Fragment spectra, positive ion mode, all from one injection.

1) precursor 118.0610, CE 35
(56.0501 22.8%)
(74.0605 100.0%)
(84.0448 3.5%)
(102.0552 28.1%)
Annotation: Likely formula C3H7N3O2 ([M+H]+, ion C3H8N3O2+). The spectrum may be mixed. Eluted at 8.3 min.

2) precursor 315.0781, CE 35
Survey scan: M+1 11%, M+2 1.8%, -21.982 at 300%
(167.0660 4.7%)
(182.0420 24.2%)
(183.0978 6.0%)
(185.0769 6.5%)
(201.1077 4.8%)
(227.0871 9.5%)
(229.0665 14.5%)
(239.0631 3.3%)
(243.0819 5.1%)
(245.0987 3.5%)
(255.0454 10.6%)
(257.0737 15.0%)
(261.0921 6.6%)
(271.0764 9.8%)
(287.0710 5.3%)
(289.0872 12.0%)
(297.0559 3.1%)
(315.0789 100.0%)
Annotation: Assigned ions: 257.0737 C8H14N2NaO6+, 243.0819 C6H15N2O8+, 229.0665 C5H13N2O8+, 227.0871 C6H15N2O7+, 185.0769 C4H13N2O6+, 182.0420 C6H9NNaO4+. Likely EDTA, O=C(O)CN(CCN(CC(=O)O)CC(=O)O)CC(=O)O (C10H16N2O8, [M+Na]+). Class: Carboxylic acids and derivatives. Eluted at 8.5 min.
Candidates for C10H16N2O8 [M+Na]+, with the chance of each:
  EDTA, O=C(O)CN(CCN(CC(=O)O)CC(=O)O)CC(=O)O, p=0.86
  not listed, p=0.14

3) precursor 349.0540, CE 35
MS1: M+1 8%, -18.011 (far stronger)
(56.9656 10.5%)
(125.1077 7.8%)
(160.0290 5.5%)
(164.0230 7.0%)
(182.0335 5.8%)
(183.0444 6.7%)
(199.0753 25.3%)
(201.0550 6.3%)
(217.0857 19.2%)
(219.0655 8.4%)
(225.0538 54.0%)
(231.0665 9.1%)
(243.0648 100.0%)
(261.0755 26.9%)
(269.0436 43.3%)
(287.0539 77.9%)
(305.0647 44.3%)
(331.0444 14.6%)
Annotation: Precursor loses H2O to 331.0444, CO2 to 305.0647. Candidate ion formulas, none certain: C16H13O9+ 0.85; C10H14N4O8P+ 0.13. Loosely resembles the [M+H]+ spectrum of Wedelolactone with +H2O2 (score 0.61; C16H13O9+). Eluted at 8.0 min.

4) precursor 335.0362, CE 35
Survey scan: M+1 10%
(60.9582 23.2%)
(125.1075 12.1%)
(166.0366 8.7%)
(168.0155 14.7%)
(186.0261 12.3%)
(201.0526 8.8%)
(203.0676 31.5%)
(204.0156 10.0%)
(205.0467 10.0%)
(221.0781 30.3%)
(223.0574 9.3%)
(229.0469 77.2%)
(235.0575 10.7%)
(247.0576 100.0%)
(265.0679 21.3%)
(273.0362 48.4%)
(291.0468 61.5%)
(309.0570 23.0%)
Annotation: Precursor loses CO2 to 291.0468. By mass alone: 125.1075 C7H13N2+. Eluted at 8.1 min.

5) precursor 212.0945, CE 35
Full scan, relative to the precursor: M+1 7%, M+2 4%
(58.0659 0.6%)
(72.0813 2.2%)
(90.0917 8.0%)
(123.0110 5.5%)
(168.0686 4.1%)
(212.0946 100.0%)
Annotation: Assigned ions: 168.0686 C5H14NO3S+, 123.0110 C3H7O3S+, 90.0917 C4H12NO+, 72.0813 C4H10N+. Composition C7H18NO4S+; not identified further. Class: Organic sulfonic acids and derivatives. Eluted at 8.0 min.
Candidates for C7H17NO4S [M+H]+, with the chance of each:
  C[N+](C)(CCO)CCCS(=O)(=O)[O-], p=0.30
  not listed, p=0.70

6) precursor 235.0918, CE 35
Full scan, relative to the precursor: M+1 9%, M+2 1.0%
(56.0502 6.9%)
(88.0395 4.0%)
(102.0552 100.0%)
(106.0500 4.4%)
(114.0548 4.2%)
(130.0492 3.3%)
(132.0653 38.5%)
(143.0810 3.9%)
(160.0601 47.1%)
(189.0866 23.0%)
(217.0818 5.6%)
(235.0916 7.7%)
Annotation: Precursor loses CH2O2 to 189.0866, C2H5NO2 to 160.0601. Peaks explained: 160.0601 C6H10NO4+, 132.0653 C5H10NO3+, 102.0552 C4H8NO2+. Likely Ethylenediaminetriacetic acid, O=C(O)CNCCN(CC(=O)O)CC(=O)O (C8H14N2O6, [M+H]+). Class: Carboxylic acids and derivatives. Eluted at 8.7 min.
Candidates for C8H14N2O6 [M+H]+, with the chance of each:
  Ethylenediaminetriacetic acid, O=C(O)CNCCN(CC(=O)O)CC(=O)O, p=0.71
  not listed, p=0.29

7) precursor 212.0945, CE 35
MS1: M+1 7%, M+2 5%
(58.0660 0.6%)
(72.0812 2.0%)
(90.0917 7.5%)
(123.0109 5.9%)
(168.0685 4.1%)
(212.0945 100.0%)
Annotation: Peaks explained: 123.0109 C3H7O3S+, 90.0917 C4H12NO+. Composition C7H18NO4S+; not identified further. Class: Organic sulfonic acids and derivatives. Eluted at 8.4 min.
Candidates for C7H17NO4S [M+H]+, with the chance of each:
  C[N+](C)(CCO)CCCS(=O)(=O)[O-], p=0.30
  not listed, p=0.70

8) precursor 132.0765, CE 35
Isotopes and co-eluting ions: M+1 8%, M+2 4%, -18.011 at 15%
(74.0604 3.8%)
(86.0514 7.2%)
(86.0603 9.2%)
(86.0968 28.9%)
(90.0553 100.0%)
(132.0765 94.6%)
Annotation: [M+H]+ of C4H9N3O2; best candidate, uncertain: Creatine, CN(CC(=O)O)C(=N)N. Class: Carboxylic acids and derivatives. Eluted at 8.6 min.
Candidates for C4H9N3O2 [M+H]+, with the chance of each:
  Creatine, CN(CC(=O)O)C(=N)N, p=0.68
  not listed, p=0.32

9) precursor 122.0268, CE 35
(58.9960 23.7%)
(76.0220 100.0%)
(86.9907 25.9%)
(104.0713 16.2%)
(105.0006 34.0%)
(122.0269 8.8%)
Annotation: Precursor loses NH3 to 105.0006, H2O + NH3 to 86.9907, CH2O2 to 76.0220. Fragment formulas: 105.0006 C3H5O2S+, 86.9907 C3H3OS+, 76.0220 C2H6NS+, 58.9960 C2H3S+. [M+H]+ of C3H7NO2S; best candidate, uncertain: Cysteine, NC(CS)C(=O)O. Class: Carboxylic acids and derivatives. Eluted at 8.1 min.
Candidates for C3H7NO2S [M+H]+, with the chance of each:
  Cysteine, NC(CS)C(=O)O, p=0.57
  not listed, p=0.43

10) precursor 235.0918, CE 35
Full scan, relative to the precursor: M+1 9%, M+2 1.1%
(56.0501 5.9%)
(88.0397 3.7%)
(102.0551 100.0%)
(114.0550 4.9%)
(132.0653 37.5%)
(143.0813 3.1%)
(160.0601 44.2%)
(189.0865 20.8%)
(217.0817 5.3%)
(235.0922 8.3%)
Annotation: Precursor loses CH2O2 to 189.0865, C2H5NO2 to 160.0601. Peaks explained: 189.0865 C7H13N2O4+, 160.0601 C6H10NO4+, 132.0653 C5H10NO3+, 102.0551 C4H8NO2+. Likely Ethylenediaminetriacetic acid, O=C(O)CNCCN(CC(=O)O)CC(=O)O (C8H14N2O6, [M+H]+). Class: Carboxylic acids and derivatives. Eluted at 8.4 min.
Candidates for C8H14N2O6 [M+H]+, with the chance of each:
  Ethylenediaminetriacetic acid, O=C(O)CNCCN(CC(=O)O)CC(=O)O, p=0.71
  not listed, p=0.29

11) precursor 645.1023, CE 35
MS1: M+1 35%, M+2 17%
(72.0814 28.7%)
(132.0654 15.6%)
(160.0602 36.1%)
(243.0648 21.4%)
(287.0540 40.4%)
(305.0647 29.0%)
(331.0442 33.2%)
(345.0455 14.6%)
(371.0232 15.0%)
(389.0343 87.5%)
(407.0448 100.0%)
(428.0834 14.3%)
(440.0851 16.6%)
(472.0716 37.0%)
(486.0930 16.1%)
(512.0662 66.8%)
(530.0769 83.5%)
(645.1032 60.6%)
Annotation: By mass alone: 132.0654 C5H10NO3+, 72.0814 C4H10N+. Eluted at 8.0 min.

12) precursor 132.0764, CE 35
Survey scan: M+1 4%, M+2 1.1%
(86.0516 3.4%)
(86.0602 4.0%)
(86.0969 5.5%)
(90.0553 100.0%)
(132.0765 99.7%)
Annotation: [M+H]+ of C4H9N3O2; best candidate, uncertain: Creatine, CN(CC(=O)O)C(=N)N. Class: Carboxylic acids and derivatives. Eluted at 8.2 min.
Candidates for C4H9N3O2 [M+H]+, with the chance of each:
  Creatine, CN(CC(=O)O)C(=N)N, p=0.68
  not listed, p=0.32

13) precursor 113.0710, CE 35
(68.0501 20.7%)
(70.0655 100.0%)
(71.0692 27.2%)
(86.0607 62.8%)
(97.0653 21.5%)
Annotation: Precursor loses HCN to 86.0607, HNCO to 70.0655, CH3NO to 68.0501. Composition C5H9N2O+; not identified further. A better scan would help confirm this. Eluted at 8.2 min.

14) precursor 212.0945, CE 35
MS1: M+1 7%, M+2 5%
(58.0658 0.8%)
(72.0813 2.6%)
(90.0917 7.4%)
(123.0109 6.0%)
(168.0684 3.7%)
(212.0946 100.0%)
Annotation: Main product ions: 168.0684 C5H14NO3S+, 123.0109 C3H7O3S+, 90.0917 C4H12NO+, 72.0813 C4H10N+, 58.0658 C3H8N+. Composition C7H18NO4S+; not identified further. Class: Organic sulfonic acids and derivatives. Eluted at 8.7 min.
Candidates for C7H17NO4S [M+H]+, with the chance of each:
  C[N+](C)(CCO)CCCS(=O)(=O)[O-], p=0.30
  not listed, p=0.70

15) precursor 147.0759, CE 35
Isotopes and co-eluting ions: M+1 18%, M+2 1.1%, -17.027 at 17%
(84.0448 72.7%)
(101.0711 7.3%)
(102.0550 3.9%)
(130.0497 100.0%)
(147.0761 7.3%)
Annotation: Precursor loses NH3 to 130.0497. By mass alone: 130.0497 C5H8NO3+, 101.0711 C4H9N2O+, 84.0448 C4H6NO+. Eluted at 8.0 min.

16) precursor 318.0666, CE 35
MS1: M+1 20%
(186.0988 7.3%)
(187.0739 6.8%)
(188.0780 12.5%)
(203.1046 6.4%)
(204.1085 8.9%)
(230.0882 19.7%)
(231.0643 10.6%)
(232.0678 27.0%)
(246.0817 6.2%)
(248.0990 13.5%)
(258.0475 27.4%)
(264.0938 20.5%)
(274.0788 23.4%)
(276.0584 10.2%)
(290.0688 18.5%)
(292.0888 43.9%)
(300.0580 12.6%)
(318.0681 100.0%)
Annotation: Precursor loses H2O to 300.0580, CO2 to 274.0788, C2H4O2 to 258.0475, C3H2O3 to 232.0678. Eluted at 8.1 min.

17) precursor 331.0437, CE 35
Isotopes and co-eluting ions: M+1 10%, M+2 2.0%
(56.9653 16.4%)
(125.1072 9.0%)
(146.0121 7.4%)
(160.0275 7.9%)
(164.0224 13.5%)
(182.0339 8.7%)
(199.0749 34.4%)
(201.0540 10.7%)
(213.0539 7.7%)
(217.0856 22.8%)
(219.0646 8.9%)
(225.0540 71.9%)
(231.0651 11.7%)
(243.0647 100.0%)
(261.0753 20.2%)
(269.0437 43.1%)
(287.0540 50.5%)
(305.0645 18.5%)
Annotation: Precursor loses CO2 to 287.0540. By mass alone: 125.1072 C7H13N2+. Eluted at 8.5 min.

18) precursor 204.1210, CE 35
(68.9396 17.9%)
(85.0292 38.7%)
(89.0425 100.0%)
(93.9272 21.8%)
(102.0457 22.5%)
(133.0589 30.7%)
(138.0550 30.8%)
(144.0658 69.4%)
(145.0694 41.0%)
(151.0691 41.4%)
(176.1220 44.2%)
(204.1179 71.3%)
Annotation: By mass alone: 144.0658 C6H10NO3+. The spectrum may be mixed. Eluted at 8.1 min.

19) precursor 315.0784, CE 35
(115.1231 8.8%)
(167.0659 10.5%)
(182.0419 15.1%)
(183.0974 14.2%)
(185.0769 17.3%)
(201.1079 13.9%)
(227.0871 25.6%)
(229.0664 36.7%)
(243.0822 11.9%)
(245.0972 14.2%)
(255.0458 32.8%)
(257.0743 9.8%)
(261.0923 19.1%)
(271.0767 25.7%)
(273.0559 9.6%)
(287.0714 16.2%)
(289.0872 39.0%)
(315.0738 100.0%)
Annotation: No annotation. The spectrum may be mixed. Eluted at 8.9 min.

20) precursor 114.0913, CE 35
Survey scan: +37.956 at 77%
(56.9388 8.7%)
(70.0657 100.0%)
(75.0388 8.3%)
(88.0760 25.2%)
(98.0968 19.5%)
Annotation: Assigned ions: 88.0760 C4H10NO+, 70.0657 C4H8N+. Likely formula C6H11NO ([M+H]+, ion C6H12NO+). Eluted at 8.4 min.
Candidates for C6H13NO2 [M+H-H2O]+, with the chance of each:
  4-(2-Hydroxyethyl)morpholine, OCCN1CCOCC1, p=0.10
  not listed, p=0.90

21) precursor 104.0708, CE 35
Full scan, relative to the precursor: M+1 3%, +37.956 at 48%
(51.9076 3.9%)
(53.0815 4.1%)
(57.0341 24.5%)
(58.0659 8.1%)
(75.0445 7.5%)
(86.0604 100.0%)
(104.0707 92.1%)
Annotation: Precursor loses H2O to 86.0604. [M+H]+ of C4H9NO2; best candidate, uncertain: 3-aminoisobutanoic acid, CC(CN)C(=O)O. Eluted at 8.7 min.
Candidates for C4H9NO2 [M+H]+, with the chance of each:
  3-aminoisobutanoic acid, CC(CN)C(=O)O, p=0.62
  not listed, p=0.38

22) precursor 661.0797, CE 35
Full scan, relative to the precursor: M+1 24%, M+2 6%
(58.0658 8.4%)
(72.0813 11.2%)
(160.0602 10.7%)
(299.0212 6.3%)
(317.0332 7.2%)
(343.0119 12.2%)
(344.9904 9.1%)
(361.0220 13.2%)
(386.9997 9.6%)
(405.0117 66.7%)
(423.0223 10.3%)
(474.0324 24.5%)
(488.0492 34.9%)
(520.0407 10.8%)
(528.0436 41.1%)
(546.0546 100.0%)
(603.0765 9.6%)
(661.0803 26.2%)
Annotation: By mass alone: 72.0813 C4H10N+, 58.0658 C3H8N+. Eluted at 8.0 min.

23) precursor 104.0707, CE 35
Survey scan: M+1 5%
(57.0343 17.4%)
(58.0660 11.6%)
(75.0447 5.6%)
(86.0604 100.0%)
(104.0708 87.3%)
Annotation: Precursor loses H2O to 86.0604, CH2O2 to 58.0660. [M+H]+ of C4H9NO2; best candidate, uncertain: 3-aminoisobutanoic acid, CC(CN)C(=O)O. Eluted at 8.3 min.
Candidates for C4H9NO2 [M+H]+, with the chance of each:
  3-aminoisobutanoic acid, CC(CN)C(=O)O, p=0.62
  not listed, p=0.38

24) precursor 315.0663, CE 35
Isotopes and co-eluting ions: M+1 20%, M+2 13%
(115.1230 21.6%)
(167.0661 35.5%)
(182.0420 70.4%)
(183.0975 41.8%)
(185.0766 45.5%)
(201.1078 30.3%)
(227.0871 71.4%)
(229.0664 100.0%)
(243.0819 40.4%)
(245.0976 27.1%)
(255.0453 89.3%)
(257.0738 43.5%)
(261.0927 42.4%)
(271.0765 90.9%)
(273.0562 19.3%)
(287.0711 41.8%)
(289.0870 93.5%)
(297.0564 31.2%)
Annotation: Precursor loses H2O to 297.0564, CO2 to 271.0765, C2H4O2 to 255.0453, C3H2O3 to 229.0664. Eluted at 8.3 min.

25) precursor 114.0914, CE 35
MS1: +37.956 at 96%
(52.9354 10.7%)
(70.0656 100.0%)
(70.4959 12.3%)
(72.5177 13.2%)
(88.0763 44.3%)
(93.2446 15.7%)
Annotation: Fragments: 88.0763 C4H10NO+, 70.0656 C4H8N+. Likely formula C6H11NO ([M+H]+, ion C6H12NO+). Eluted at 8.8 min.
Candidates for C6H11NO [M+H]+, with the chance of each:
  2,4,5-trimethyl-2,5-dihydro-1,3-oxazole, CC1=NC(C)OC1C, p=0.26
  not listed, p=0.74

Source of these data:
Sample origin: Mus musculus
MS platform: Thermo Q Exactive Orbitrap
Genotype: Akita diabetic dam
Time: embryonic day 18
Treatment: 13C-glucose infusion of dam for 3 hours
Health: diabetic pregnancy (hyperglycemic)
Material: maternal serum
Dataset: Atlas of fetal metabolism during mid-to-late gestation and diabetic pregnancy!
